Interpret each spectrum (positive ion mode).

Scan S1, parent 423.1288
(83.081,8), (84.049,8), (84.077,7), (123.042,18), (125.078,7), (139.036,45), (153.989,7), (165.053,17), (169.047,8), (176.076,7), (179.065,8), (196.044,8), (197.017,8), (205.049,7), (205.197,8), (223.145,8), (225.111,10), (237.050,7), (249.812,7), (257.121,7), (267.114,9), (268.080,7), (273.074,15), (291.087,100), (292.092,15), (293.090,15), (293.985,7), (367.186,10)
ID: Composition C20H23O10+; not identified further. It comes off at 125 s.

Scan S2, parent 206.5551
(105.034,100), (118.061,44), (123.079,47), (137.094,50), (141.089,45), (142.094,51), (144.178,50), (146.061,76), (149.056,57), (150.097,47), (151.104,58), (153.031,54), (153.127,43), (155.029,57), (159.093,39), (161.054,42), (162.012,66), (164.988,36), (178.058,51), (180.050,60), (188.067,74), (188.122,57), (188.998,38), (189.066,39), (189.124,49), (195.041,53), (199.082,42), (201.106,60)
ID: Not annotated. It comes off at 71 s.

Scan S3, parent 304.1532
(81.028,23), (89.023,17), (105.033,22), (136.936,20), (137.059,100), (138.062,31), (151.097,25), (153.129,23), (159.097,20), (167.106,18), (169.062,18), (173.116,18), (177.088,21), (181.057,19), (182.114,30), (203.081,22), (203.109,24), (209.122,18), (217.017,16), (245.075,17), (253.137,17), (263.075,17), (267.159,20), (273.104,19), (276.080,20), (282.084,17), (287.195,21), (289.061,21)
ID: Ion formula probably C17H22NO4+. This scan alone may not settle the call. Some main peaks are unassigned, so the spectrum may be mixed. It comes off at 80 s.

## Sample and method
Sample origin: Homo sapiens
MS platform: maXis
Study design: Surface skin metabolomics of surfers sampled at different body sites, plus a surfboard sample. Volunteers were each swabbed at nine body sites. The design allows comparison of body sites.
Preparation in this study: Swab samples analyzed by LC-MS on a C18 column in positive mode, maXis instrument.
Method: C18 column, positive mode, maXis
Material: skin swab, chest
Project: Surferbiome London
Keywords: surferbiome, american gut
